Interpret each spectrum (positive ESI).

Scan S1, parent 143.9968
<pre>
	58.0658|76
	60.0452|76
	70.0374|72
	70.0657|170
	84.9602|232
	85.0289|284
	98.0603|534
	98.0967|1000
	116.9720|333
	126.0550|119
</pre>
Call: No annotation. Retention 2.4 min.

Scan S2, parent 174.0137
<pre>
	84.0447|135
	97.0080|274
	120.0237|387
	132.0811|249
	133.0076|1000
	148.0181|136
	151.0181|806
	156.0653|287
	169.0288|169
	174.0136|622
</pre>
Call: Unknown. Retention 1.4 min.

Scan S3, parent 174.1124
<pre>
	56.9655|25
	58.0658|41 <C3H8N+>
	70.0658|22 <C4H8N+>
	86.0605|60 <C4H8NO+>
	114.0915|127 <C6H12NO+>
	139.0388|51
	148.0441|11
	152.0290|13
	166.0258|41
	174.1124|1000 <C8H16NO3+ (precursor)>
</pre>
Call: C8H16NO3+; most likely C8H15NO3 as [M+H]+. No structure assigned. Retention 1.0 min.
Possible structures for C8H15NO3 [M+H]+ (probability): 6-Acetamidohexanoic acid, CC(=O)NCCCCCC(=O)O (6%); 4-ethylmorpholine acetate, CCN1CCOC(OC(C)=O)C1 (6%); none of these (88%)

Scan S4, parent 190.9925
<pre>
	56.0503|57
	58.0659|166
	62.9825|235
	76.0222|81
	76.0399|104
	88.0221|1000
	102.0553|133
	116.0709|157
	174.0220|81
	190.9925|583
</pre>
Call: Unknown. Retention 1.2 min.

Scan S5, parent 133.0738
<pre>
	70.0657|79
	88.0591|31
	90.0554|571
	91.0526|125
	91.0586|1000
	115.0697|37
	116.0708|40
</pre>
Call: Fragments with one fitting formula: 90.0554 C3H8NO2+, 70.0657 C4H8N+. Retention 0.9 min.

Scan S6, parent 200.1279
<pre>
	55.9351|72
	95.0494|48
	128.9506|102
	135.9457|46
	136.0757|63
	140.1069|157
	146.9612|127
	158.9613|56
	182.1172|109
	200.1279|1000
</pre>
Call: Ion formula C10H18NO3+; adduct and structure open. Retention 1.5 min.

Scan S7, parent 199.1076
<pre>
	55.0550|142 <C4H7+>
	69.0705|138 <C5H9+>
	74.0970|1000 <C4H12N+>
	81.0704|93 <C6H9+>
	83.0861|138 <C6H11+>
	93.0701|74 <C7H9+>
	100.0761|241 <C5H10NO+>
	107.0858|81 <C8H11+>
	121.1012|78
	163.1483|64
</pre>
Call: Tentative composition C9H15N2O3+. Retention 3.7 min.

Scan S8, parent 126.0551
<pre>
	56.9654|53
	70.0657|49 <C4H8N+>
	80.0501|416 <C5H6N+>
	84.0448|49 <C4H6NO+>
	84.9602|1000
	98.0604|112 <C5H8NO+>
	102.9705|235
	108.0446|959 <C6H6NO+>
	120.9808|100
	126.0550|475 <C6H8NO2+ (precursor)>
</pre>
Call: C6H8NO2+; most likely C6H7NO2 as [M+H]+. No structure assigned. Class: Phenols. Retention 2.6 min.
Possible structures for C6H7NO2 [M+H]+ (probability): 4-aminobenzene-1,3-diol, Nc1ccc(O)cc1O (9%); 4-Aminocatechol, Nc1ccc(O)c(O)c1 (9%); 3-aminobenzene-1,2-diol, Nc1cccc(O)c1O (7%); 2-aminobenzene-1,3-diol, Nc1c(O)cccc1O (5%); aminohydroquinone, Nc1cc(O)ccc1O (4%); none of these (66%)

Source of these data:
Species: Homo sapiens
Study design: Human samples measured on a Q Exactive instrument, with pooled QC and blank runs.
Method: Q Exactive
Data set: data grenoble-08-06-2020-blabla
Keywords: chu
